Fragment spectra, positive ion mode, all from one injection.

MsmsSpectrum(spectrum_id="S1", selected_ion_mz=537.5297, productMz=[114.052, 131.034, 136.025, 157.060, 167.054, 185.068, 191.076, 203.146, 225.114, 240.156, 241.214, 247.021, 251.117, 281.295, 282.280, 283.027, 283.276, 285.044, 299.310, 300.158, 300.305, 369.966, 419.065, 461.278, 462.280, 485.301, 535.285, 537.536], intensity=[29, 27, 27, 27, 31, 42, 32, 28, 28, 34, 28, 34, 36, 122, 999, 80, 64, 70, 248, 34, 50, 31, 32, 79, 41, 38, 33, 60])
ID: [M+H]+ of C34H68N2O2; a weak lead is N-[2-(hexadecanoylamino)ethyl]hexadecanamide, CCCCCCCCCCCCCCCC(=O)NCCNC(=O)CCCCCCCCCCCCCCC or something close to it. A better scan would help confirm this. RT 750 s.
Possible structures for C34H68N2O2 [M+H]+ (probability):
N-[2-(hexadecanoylamino)ethyl]hexadecanamide, CCCCCCCCCCCCCCCC(=O)NCCNC(=O)CCCCCCCCCCCCCCC, p=0.66
something else, p=0.34
Peaks:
537.536 precursor
283.276 C17H35N2O+
282.280 C18H36NO+
281.295 C18H37N2+

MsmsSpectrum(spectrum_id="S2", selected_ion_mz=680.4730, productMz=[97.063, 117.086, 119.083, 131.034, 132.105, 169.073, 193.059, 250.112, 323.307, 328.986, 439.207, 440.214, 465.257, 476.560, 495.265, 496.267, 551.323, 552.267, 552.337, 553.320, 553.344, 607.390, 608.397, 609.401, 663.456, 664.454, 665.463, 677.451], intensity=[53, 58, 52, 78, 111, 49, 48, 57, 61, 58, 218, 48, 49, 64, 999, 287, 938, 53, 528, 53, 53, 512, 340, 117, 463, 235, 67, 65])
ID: Best ion formula, uncertain: C42H67NO4P+. Class: Organic phosphoric acids and derivatives. RT 760 s.
Peaks:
664.454 C41H63NO4P+ (loss of CH4)
663.456 C42H64O4P+ (loss of NH3)
607.390 C38H56O4P+ (loss of C4H11N)
553.344 C34H50O4P+ (loss of C8H17N)
551.323 C34H48O4P+ (loss of C8H19N)
495.265 C30H40O4P+ (loss of C12H27N)
465.257 C29H38O3P+
439.207 C26H32O4P+
97.063 C6H9O+

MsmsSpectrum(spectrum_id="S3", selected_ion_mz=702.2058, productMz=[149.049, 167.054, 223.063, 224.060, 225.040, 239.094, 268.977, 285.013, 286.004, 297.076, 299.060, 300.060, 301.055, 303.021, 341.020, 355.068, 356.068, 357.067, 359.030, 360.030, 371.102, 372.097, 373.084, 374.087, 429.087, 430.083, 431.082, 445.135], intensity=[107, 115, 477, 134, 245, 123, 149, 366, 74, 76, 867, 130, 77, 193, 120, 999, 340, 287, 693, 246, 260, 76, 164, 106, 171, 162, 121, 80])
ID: Reads as siloxane background ion. RT 765 s.

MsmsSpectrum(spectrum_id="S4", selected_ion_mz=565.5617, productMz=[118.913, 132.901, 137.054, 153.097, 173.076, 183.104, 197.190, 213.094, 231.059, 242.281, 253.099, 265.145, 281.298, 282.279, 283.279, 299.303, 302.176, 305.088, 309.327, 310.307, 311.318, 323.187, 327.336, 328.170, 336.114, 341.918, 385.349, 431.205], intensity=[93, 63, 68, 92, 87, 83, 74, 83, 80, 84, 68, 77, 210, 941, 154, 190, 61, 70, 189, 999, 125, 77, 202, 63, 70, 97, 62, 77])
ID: [M+H]+ of C36H72N2O2; a weak lead is N-[2-(hexadecanoylamino)ethyl]octadecanamide, CCCCCCCCCCCCCCCCCC(=O)NCCNC(=O)CCCCCCCCCCCCCCC or something close to it. A better scan would help confirm this. RT 781 s.
Possible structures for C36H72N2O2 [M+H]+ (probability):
N-[2-(hexadecanoylamino)ethyl]octadecanamide, CCCCCCCCCCCCCCCCCC(=O)NCCNC(=O)CCCCCCCCCCCCCCC, p=0.68
something else, p=0.32
Peaks:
327.336 C20H43N2O+
310.307 C20H40NO+
309.327 C20H41N2+
299.303 C18H39N2O+
282.279 C18H36NO+
281.298 C18H37N2+
197.190 C13H25O+

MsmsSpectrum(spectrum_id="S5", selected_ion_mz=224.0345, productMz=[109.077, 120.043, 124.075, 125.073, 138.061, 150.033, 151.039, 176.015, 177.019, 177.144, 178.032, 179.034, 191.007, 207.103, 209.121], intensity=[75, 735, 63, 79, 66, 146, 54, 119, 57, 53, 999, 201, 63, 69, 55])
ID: Ion C10H10NO3S+, likely [M+H]+ of C10H9NO3S; structure open. RT 791 s.
Possible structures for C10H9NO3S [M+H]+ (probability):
Dihydroaeruginoic acid, O=C(O)C1CSC(c2ccccc2O)=N1, p=0.11
something else, p=0.89
Peaks:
178.032 C9H8NOS+ (loss of CH2O2)
176.015 C9H6NOS+ (loss of CH4O2)
124.075 C7H10NO+ (loss of C3O2S)
120.043 C7H6NO+ (loss of C3H4O2S)

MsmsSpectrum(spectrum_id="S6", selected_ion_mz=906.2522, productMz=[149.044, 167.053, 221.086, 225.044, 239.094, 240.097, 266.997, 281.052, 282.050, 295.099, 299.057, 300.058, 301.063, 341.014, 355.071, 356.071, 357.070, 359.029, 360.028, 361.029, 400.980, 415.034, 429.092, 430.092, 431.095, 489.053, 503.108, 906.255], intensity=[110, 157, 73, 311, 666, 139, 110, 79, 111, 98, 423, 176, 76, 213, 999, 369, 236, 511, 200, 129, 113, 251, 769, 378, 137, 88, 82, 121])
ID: Reads as siloxane background ion. RT 791 s.

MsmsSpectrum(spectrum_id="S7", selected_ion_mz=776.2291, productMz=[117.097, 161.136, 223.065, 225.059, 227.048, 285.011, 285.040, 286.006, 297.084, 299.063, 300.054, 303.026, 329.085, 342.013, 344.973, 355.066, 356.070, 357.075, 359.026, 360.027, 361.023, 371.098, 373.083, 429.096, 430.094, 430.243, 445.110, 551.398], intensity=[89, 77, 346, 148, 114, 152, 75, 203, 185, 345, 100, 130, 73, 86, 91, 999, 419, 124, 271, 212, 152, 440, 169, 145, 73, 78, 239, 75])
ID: Reads as siloxane background ion. RT 791 s.

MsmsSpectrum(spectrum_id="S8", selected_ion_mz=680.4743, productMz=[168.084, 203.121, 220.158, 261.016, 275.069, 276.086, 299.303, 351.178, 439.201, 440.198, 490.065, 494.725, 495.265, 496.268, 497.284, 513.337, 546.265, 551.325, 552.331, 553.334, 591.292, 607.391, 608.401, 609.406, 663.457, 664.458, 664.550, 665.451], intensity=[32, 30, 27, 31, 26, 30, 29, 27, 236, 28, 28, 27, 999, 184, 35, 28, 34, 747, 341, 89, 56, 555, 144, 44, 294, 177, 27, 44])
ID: [M+NH4]+ of C42H63O4P, probably Tris(2,4-di-tert-butylphenyl)phosphate, CC(C)(C)c1ccc(OP(=O)(Oc2ccc(C(C)(C)C)cc2C(C)(C)C)Oc2ccc(C(C)(C)C)cc2C(C)(C)C)c(C(C)(C)C)c1. RT 799 s.
Possible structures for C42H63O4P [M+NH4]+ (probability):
Tris(2,4-di-tert-butylphenyl)phosphate, CC(C)(C)c1ccc(OP(=O)(Oc2ccc(C(C)(C)C)cc2C(C)(C)C)Oc2ccc(C(C)(C)C)cc2C(C)(C)C)c(C(C)(C)C)c1, p=0.72
something else, p=0.28
Peaks:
663.457 C42H64O4P+ (loss of NH3)
607.391 C38H56O4P+ (loss of C4H11N)
551.325 C34H48O4P+ (loss of C8H19N)
495.265 C30H40O4P+ (loss of C12H27N)
439.201 C26H32O4P+

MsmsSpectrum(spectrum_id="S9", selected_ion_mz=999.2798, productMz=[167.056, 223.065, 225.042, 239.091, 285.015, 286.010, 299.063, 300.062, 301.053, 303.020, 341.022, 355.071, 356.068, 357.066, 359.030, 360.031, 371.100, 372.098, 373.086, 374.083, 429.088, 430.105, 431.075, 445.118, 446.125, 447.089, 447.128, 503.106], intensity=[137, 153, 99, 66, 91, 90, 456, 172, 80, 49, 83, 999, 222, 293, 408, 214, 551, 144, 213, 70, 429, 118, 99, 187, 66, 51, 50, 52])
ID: Reads as siloxane background ion. RT 803 s.

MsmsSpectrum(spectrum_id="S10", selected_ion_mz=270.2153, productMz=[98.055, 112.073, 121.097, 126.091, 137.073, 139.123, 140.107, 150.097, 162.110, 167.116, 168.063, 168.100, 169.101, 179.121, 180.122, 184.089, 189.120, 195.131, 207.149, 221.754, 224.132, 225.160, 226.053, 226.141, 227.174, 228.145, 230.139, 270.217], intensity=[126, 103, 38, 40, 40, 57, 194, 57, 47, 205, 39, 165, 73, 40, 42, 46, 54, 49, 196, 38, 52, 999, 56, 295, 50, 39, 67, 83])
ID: Best ion formula, uncertain: C14H28N3O2+. A better scan would help confirm this. RT 804 s.
Peaks:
270.217 precursor
227.174 C12H23N2O2+ (loss of C2H5N)
225.160 C12H21N2O2+ (loss of C2H7N)
207.149 C12H19N2O+ (loss of C2H9NO)
167.116 C9H15N2O+ (loss of C5H13NO)
140.107 C8H14NO+ (loss of C6H14N2O)
139.123 C8H15N2+ (loss of C6H13NO2)

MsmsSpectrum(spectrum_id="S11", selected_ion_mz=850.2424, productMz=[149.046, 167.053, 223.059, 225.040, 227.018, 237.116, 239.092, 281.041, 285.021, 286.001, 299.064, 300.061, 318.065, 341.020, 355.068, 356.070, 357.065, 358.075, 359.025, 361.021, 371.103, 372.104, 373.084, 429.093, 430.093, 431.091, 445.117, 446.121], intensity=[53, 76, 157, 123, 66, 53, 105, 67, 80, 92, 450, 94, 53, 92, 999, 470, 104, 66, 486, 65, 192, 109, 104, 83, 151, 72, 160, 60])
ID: Reads as siloxane background ion. RT 809 s.

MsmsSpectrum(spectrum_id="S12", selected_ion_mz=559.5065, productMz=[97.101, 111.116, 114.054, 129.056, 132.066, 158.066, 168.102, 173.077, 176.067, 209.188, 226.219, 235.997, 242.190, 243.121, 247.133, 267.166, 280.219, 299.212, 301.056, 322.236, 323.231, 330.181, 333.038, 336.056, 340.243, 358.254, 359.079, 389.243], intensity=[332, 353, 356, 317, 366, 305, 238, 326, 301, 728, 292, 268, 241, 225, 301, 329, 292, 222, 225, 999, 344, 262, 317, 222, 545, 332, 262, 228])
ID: Small ions: 111.116 C8H15+, 97.101 C7H13+. RT 812 s.

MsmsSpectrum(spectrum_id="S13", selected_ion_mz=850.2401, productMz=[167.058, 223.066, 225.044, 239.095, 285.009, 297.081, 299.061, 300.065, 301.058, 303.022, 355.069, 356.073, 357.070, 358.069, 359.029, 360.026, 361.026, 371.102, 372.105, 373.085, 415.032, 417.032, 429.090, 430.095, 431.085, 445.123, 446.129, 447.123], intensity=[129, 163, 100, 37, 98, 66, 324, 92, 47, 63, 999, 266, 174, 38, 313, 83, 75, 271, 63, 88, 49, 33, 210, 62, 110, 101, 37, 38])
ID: Reads as siloxane background ion. RT 840 s.

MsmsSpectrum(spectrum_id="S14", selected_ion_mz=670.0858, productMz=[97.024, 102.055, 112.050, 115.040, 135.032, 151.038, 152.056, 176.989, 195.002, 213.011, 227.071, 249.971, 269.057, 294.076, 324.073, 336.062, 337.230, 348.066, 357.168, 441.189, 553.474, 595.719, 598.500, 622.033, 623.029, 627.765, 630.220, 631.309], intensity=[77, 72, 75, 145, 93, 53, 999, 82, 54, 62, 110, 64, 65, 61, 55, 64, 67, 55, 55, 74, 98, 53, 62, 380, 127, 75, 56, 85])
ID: Best ion formula, uncertain: C19H26N7O16P2+. A better scan would help confirm this. RT 971 s.
Possible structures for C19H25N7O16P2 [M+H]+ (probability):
Nc1nc2c(ncn2C2OC(CO)C(OP(=O)(O)OCC3OC(n4ccc(=O)[nH]c4=O)C(O)C3OP(=O)(O)O)C2O)c(=O)[nH]1, p=0.24
Nc1nc2c(ncn2C2OC(COP(=O)(O)O)C(O)C2OP(=O)(O)OCC2OC(n3ccc(=O)[nH]c3=O)C(O)C2O)c(=O)[nH]1, p=0.04
Nc1nc2c(ncn2C2OC(COP(=O)(O)O)C(OP(=O)(O)OCC3OC(n4ccc(=O)[nH]c4=O)C(O)C3O)C2O)c(=O)[nH]1, p=0.03
something else, p=0.69
Peaks:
622.033 C17H18N7O15P2+ (loss of C2H8O)
112.050 C4H6N3O+
102.055 C4H8NO2+

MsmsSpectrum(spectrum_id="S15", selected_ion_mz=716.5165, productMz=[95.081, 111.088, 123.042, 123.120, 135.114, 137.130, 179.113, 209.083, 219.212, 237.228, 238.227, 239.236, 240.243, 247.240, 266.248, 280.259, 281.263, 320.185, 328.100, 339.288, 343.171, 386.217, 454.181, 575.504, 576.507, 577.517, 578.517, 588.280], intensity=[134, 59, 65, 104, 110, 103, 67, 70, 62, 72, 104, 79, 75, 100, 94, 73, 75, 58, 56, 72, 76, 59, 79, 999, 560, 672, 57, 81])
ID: Probably PE 34:2, C39H74NO8P, as [M+H]+. RT 1138 s.
Peaks:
578.517 C36H68NO4+ (loss of C3H7O4P)
576.507 C33H71NO4P+ (loss of C6H4O4)
575.504 C37H67O4+ (loss of C2H8NO4P)
339.288 C21H39O3+
320.185 C18H26NO4+
266.248 C17H32NO+
247.240 C18H31+
239.236 C16H31O+
219.212 C16H27+

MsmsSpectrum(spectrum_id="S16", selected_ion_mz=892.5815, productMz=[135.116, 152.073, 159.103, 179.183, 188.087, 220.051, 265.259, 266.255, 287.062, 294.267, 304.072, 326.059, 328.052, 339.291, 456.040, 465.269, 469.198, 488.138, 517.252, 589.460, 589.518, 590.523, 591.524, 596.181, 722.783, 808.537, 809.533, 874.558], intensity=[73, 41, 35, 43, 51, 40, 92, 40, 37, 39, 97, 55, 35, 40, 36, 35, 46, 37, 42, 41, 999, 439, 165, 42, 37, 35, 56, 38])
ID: Best ion formula, uncertain: C46H87NO13P+. A better scan would help confirm this. RT 1145 s.
Peaks:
589.460 C33H66O6P+
304.072 C15H15NO4P+
135.116 C10H15+

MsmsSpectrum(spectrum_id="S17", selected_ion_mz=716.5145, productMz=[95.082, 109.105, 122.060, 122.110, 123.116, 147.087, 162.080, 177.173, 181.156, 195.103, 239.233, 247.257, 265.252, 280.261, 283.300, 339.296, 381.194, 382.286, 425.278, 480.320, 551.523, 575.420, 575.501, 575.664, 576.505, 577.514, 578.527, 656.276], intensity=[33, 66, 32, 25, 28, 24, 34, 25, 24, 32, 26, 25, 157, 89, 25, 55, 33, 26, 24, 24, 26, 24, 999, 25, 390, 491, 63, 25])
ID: Best ion formula, uncertain: C39H75NO8P+. A better scan would help confirm this. RT 1156 s.
Peaks:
575.501 C37H67O4+ (loss of C2H8NO4P)
280.261 C18H34NO+
265.252 C18H33O+

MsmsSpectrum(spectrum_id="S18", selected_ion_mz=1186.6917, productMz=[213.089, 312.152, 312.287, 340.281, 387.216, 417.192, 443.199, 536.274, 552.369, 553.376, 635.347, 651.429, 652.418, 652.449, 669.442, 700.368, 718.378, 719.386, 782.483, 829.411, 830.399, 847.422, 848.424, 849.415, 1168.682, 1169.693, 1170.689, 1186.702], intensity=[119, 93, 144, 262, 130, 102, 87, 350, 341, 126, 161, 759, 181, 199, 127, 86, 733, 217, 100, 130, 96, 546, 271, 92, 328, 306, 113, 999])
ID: Neutral losses: H2O to 1168.682. RT 1165 s.

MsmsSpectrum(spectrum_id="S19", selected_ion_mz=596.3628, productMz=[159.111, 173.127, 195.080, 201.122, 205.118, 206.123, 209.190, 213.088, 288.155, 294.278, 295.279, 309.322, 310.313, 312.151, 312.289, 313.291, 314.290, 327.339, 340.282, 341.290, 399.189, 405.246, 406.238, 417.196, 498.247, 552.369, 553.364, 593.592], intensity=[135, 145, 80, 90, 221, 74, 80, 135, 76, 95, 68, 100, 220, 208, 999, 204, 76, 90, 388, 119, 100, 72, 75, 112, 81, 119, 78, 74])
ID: Neutral losses: CO2 to 552.369. RT 1174 s.

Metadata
Study organism: Colostethus panamansis
MS platform: maXis
Run details: medium: R2A broth; extract: ethyl acetate; setting: ventral skin
Dataset: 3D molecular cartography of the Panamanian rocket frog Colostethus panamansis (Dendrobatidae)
